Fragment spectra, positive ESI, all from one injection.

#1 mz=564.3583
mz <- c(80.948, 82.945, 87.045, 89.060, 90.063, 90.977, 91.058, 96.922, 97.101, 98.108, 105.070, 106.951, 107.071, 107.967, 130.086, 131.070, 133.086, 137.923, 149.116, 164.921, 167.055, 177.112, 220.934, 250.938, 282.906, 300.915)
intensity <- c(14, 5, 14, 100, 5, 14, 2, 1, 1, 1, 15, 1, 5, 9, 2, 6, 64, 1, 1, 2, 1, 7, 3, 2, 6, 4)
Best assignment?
Likely dodecaethylene glycol, OCCOCCOCCOCCOCCOCCOCCOCCOCCOCCOCCOCCO or a close isomer (C24H50O13, [M+NH4]+). Likely class: Organooxygen compounds. (p = 0.82). Elutes at 278 s.
Structure candidates for C24H50O13 [M+NH4]+, most likely first: dodecaethylene glycol, OCCOCCOCCOCCOCCOCCOCCOCCOCCOCCOCCOCCO: 0.40; none of these: 0.60
Fragment ions: m/z 87.045 C4H7O2+; m/z 89.060 C4H9O2+; m/z 105.070 C8H9+; m/z 107.071 C4H11O3+; m/z 131.070 C6H11O3+; m/z 133.086 C6H13O3+; m/z 177.112 C8H17O4+

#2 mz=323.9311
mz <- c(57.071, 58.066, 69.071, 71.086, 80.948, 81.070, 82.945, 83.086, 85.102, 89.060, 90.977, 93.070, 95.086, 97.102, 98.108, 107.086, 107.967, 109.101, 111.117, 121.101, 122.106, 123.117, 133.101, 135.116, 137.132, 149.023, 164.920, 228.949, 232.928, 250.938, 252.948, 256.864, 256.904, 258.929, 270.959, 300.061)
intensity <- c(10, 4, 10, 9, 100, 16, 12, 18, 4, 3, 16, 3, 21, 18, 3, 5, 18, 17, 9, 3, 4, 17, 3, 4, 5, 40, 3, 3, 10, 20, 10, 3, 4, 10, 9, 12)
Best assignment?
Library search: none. Formula: undetermined. Low-mass fragments fit 111.117 C8H15+, 109.101 C8H13+, 107.086 C8H11+, 97.102 C7H13+, 95.086 C7H11+, 83.086 C6H11+, 81.070 C6H9+, 71.086 C5H11+, 69.071 C5H9+, 57.071 C4H9+. Elutes at 319 s.

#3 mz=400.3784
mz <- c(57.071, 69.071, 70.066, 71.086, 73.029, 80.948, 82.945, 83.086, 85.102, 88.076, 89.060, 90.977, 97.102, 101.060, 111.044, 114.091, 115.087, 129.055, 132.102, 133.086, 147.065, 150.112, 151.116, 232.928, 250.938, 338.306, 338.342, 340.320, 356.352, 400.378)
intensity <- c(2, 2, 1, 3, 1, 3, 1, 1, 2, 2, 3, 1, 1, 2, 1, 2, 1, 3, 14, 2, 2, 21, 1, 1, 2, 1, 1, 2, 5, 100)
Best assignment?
Best ion formula, uncertain: C24H50NO3+. (p = 0.55). Elutes at 167 s.
Fragment ions: m/z 57.071 C4H9+; m/z 69.071 C5H9+; m/z 70.066 C4H8N+; m/z 71.086 C5H11+; m/z 73.029 C3H5O2+; m/z 83.086 C6H11+; m/z 85.102 C6H13+; m/z 88.076 C4H10NO+; m/z 97.102 C7H13+; m/z 101.060 C5H9O2+; m/z 111.044 C6H7O2+; m/z 114.091 C6H12NO+; m/z 129.055 C6H9O3+; m/z 132.102 C6H14NO2+; m/z 150.112 C6H16NO3+; m/z 338.342 C22H44NO+ loss of C2H6O2; m/z 356.352 C22H46NO2+ loss of C2H4O; m/z 400.378 precursor

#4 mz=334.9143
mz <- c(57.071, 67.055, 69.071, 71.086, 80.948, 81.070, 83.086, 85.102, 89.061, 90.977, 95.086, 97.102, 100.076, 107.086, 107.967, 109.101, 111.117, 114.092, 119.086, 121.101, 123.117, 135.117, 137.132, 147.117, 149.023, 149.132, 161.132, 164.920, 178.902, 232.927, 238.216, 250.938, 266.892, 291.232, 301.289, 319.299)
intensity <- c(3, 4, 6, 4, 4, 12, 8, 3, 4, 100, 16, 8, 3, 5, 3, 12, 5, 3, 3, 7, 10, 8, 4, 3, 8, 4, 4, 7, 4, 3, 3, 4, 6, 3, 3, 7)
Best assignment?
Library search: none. Formula: undetermined. Low-mass fragments fit 121.101 C9H13+, 109.101 C8H13+, 107.086 C8H11+, 97.102 C7H13+, 95.086 C7H11+, 83.086 C6H11+, 81.070 C6H9+, 69.071 C5H9+. Elutes at 316 s.

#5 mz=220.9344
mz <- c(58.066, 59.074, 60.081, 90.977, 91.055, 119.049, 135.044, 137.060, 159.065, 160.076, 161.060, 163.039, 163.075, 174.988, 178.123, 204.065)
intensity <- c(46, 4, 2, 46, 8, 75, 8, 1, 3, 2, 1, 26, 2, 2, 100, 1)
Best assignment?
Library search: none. Formula: undetermined. Elutes at 318 s.

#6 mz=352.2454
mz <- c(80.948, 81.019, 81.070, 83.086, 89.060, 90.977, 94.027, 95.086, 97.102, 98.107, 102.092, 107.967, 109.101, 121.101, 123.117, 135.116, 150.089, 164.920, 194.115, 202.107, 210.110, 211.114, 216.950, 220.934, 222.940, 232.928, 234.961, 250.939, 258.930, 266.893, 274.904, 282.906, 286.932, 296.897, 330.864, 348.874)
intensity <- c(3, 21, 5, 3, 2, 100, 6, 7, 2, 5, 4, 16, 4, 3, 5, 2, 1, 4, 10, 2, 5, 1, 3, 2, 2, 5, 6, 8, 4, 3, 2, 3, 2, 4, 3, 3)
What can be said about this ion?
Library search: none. Formula: undetermined. Low-mass fragments fit 95.086 C7H11+, 81.070 C6H9+. Elutes at 172 s.

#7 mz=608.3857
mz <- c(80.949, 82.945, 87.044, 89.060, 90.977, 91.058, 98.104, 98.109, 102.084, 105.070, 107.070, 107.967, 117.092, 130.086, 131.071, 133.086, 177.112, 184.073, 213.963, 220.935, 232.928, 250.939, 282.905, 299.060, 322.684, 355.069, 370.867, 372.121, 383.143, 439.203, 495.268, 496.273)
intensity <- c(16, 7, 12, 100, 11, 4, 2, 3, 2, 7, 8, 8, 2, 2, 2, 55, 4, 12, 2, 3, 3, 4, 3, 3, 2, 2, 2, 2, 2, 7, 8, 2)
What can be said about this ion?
Likely HO-PEG13-OH, OCCOCCOCCOCCOCCOCCOCCOCCOCCOCCOCCOCCOCCO or a close isomer (C26H54O14, [M+NH4]+). Likely class: Organooxygen compounds. (p = 0.84). Elutes at 225 s.
Structure candidates for C26H54O14 [M+NH4]+, most likely first: HO-PEG13-OH, OCCOCCOCCOCCOCCOCCOCCOCCOCCOCCOCCOCCOCCO: 0.40; none of these: 0.60
Fragment ions: m/z 87.044 C4H7O2+; m/z 89.060 C4H9O2+; m/z 105.070 C8H9+; m/z 107.070 C4H11O3+; m/z 133.086 C6H13O3+; m/z 184.073 C9H12O4+•

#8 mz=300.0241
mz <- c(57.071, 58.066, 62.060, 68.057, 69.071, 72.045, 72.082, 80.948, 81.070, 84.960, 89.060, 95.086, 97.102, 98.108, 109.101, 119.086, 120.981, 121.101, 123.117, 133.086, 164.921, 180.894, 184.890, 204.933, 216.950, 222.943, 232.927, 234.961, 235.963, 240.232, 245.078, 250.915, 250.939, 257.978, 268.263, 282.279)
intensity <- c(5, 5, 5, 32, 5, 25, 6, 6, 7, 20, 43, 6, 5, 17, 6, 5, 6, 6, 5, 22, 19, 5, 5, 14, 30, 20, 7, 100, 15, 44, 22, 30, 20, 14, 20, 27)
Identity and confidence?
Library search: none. Formula: undetermined. Losses from the precursor: C3H6 to 257.978. Low-mass fragments fit 95.086 C7H11+, 89.060 C4H9O2+, 81.070 C6H9+, 72.082 C4H10N+, 72.045 C3H6NO+, 62.060 C2H8NO+, 58.066 C3H8N+, 57.071 C4H9+. Commonly read as 89.060 (polyethylene glycol unit), though other structures fit. Elutes at 163 s.

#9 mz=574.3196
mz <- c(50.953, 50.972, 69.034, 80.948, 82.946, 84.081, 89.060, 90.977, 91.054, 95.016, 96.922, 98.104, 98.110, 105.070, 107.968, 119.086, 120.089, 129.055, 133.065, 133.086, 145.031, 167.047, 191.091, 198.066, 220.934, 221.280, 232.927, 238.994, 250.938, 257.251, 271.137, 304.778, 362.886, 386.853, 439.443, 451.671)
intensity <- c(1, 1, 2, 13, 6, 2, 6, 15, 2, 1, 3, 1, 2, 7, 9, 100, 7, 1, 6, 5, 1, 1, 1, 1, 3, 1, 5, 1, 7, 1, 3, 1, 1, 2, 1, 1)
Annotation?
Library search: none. Formula: undetermined. Low-mass fragments fit 119.086 C9H11+, 105.070 C8H9+, 89.060 C4H9O2+. Elutes at 161 s.

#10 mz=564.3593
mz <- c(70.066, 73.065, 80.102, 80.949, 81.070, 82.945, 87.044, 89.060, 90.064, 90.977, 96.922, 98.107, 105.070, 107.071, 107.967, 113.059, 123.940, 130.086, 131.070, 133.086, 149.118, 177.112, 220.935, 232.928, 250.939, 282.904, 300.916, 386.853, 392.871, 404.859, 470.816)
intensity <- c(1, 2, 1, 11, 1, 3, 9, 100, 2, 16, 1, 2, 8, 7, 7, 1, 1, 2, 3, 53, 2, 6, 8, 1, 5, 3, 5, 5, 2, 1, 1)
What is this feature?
Likely dodecaethylene glycol, OCCOCCOCCOCCOCCOCCOCCOCCOCCOCCOCCOCCO or a close isomer (C24H50O13, [M+NH4]+). Likely class: Organooxygen compounds. (p = 0.81). Elutes at 195 s.
Structure candidates for C24H50O13 [M+NH4]+, most likely first: dodecaethylene glycol, OCCOCCOCCOCCOCCOCCOCCOCCOCCOCCOCCOCCO: 0.39; none of these: 0.61
Fragment ions: m/z 87.044 C4H7O2+; m/z 89.060 C4H9O2+; m/z 105.070 C8H9+; m/z 107.071 C4H11O3+; m/z 133.086 C6H13O3+; m/z 177.112 C8H17O4+

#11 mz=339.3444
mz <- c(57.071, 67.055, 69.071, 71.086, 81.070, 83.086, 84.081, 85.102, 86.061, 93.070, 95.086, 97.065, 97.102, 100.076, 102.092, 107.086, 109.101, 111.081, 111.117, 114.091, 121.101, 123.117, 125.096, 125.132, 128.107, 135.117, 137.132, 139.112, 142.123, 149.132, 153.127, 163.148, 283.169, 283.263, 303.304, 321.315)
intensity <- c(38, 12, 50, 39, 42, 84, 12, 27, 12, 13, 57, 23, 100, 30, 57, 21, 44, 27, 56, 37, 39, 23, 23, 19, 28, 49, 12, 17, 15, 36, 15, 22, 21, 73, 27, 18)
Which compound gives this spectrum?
A weak lead: FA 22:1 amide, C22H43NO, [M+H]+. The selected precursor is its M+1 isotope peak. (p = 0.90). Elutes at 267 s.

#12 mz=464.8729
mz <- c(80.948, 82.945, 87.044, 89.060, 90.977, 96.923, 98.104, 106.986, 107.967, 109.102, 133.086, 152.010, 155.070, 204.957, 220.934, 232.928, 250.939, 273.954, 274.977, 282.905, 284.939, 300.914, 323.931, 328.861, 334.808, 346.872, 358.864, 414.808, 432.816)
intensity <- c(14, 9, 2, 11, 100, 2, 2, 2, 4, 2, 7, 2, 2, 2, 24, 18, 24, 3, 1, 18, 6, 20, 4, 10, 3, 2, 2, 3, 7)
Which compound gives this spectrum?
Reads as inorganic or metal-containing ion. (p = 0.80). Elutes at 166 s.

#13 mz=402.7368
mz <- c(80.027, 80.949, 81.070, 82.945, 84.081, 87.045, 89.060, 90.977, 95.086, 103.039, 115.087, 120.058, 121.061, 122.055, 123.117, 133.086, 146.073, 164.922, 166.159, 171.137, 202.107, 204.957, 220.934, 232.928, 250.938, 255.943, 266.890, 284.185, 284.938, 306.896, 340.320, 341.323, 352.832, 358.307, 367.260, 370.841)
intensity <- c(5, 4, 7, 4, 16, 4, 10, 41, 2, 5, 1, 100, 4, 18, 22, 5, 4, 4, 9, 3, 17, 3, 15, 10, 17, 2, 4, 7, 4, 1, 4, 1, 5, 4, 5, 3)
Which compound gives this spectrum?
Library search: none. Formula: undetermined. Low-mass fragments fit 166.159 C11H20N+, 89.060 C4H9O2+, 84.081 C5H10N+, 81.070 C6H9+. Commonly read as 84.081 (lysine or pipecolate immonium), though other structures fit. Elutes at 271 s.

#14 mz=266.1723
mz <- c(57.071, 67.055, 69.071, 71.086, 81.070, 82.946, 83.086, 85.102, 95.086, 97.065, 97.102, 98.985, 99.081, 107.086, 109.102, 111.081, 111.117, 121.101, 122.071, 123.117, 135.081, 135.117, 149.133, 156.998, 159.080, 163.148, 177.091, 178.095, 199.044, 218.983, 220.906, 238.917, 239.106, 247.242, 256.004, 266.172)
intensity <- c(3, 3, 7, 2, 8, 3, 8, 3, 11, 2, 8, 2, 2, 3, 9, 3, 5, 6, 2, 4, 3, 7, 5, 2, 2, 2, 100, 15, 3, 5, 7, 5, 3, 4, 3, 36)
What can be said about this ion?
Best ion formula, uncertain: C13H25NNaO3+. This ion alone may not settle the call. Some main peaks are unassigned, so the spectrum may be mixed. Elutes at 313 s.

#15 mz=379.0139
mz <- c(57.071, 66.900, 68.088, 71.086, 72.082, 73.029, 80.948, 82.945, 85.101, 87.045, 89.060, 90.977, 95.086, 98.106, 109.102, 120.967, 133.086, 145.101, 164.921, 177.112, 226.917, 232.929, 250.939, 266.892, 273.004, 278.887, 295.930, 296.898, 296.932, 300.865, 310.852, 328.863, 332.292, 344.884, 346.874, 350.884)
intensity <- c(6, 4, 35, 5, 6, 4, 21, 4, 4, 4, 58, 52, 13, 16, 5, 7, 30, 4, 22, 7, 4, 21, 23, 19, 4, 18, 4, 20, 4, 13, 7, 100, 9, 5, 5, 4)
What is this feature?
Reads as inorganic or metal-containing ion. (p = 0.80). Elutes at 148 s.

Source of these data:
Organism: Mus musculus
MS platform: Q Exactive Plus
Material: cells
Treatment: imidacloprid
Strain: Neuro-2a
Study: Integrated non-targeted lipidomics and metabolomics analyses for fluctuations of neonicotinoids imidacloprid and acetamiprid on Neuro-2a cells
